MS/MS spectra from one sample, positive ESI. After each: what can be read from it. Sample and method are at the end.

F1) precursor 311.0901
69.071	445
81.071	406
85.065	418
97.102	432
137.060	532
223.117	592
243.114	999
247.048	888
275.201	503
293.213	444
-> Low-mass fragments fit 97.102 C7H13+, 85.065 C5H9O+, 81.071 C6H9+, 69.071 C5H9+. It comes off at 734 s.

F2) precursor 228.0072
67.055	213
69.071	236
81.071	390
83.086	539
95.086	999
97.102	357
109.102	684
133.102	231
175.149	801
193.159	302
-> Unassigned. It comes off at 733 s.

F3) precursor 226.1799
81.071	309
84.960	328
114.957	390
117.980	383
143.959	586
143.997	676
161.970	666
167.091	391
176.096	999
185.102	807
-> Tentative composition C13H24NO2+. This spectrum alone may not be enough to confirm it. Much of the strong signal is not assigned to this ion. It comes off at 734 s.

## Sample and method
Source given for the study: cereal vinegar sediment (food)
MS platform: Q Exactive HF-X
Extract: 80% methanol
Method: positive mode, HSS T3, Q Exactive HF-X
Material: cereal vinegar sediment
Study: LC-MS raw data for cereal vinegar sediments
